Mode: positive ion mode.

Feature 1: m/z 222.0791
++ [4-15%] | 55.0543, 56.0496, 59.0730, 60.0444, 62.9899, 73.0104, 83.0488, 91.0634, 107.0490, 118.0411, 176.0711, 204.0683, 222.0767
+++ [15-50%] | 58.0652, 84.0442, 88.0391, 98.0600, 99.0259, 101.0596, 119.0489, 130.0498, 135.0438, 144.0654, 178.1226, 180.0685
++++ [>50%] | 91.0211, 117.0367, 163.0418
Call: [M+H]+ of C8H15NO4S, probably N-Acetyl-S- (3-hydroxypropyl)-cysteine, CC(=O)NC(CSCCCO)C(=O)O. Class: Carboxylic acids and derivatives. Estimated probability 0.74. Retention time: 1.5 min.
Peak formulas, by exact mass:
  222.0767: C8H16NO4S+ (precursor)
  204.0683: C8H14NO3S+ (loss of H2O)
  180.0685: C6H14NO3S+ (loss of C2H2O)
  163.0418: C6H11O3S+ from *C(CSCCCO)C(=O)O
  144.0654: C6H10NO3+ (loss of C2H6OS)
  135.0438: C8H7O2+ (loss of H9NO2S)
  130.0498: C5H8NO3+ from *CC(NC(C)=O)C(=O)O
  119.0489: C8H7O+
  117.0367: C5H9OS+
  107.0490: C7H7O+
  101.0596: C5H9O2+
  99.0259: C5H7S+
  98.0600: C5H8NO+
  91.0211: C3H7OS+
  88.0391: C3H6NO2+
  84.0442: C4H6NO+
  83.0488: C5H7O+
  73.0104: C3H5S+
  62.9899: CH3OS+
  60.0444: C2H6NO+
  58.0652: C3H8N+
  56.0496: C3H6N+
  55.0543: C4H7+
Candidates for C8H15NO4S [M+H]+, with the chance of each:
  0.74 N-Acetyl-S- (3-hydroxypropyl)-cysteine, CC(=O)NC(CSCCCO)C(=O)O
  0.04 N-Acetyl-S-(2-hydroxypropyl)-cysteine, CC(=O)NC(CSCC(C)O)C(=O)O
  0.22 something else

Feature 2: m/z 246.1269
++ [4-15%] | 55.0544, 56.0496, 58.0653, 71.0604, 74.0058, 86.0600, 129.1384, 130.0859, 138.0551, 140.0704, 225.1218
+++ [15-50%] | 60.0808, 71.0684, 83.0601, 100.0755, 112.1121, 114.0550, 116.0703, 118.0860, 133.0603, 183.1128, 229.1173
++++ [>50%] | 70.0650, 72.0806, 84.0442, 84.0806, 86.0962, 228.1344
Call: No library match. Formula candidates: C10H20N3O2S+ 0.18. Fragments with one fitting formula: 140.0704 C7H10NO2+, 130.0859 C6H12NO2+, 129.1384 C7H17N2+, 118.0860 C5H12NO2+, 116.0703 C5H10NO2+, 114.0550 C5H8NO2+, 112.1121 C7H14N+, 100.0755 C5H10NO+, 86.0962 C5H12N+, 86.0600 C4H8NO+, 84.0806 C5H10N+, 84.0442 C4H6NO+, 83.0601 C4H7N2+, 72.0806 C4H10N+, 71.0604 C3H7N2+, 70.0650 C4H8N+, 60.0808 C3H10N+, 58.0653 C3H8N+, 56.0496 C3H6N+, 55.0544 C4H7+. Commonly read as 86.0962 (leucine or isoleucine immonium), 84.0806 (lysine or pipecolate immonium), 84.0442 (glutamate or glutamine fragment), though other structures fit. Retention time: 1.1 min.

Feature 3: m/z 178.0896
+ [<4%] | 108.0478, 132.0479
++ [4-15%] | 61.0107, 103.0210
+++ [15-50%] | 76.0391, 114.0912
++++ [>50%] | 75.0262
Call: Ion formula probably C7H16NO2S+. Estimated probability 0.79. Retention time: 2.0 min.
Peak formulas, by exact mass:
  114.0912: C6H12NO+ (loss of CH4OS)
  103.0210: C4H7OS+ (loss of C3H9NO)
  76.0391: C2H6NO2+
  75.0262: C3H7S+
  61.0107: C2H5S+

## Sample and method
Sample origin: Mus musculus
Acquired on: Q Exactive
Study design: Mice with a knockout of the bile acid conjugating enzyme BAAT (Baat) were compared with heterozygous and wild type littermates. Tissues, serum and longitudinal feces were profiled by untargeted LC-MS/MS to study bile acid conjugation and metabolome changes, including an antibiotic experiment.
Material: feces
Extract: 70% methanol
Genotype: wild type
Dataset: BAAT knockout mouse metabolome
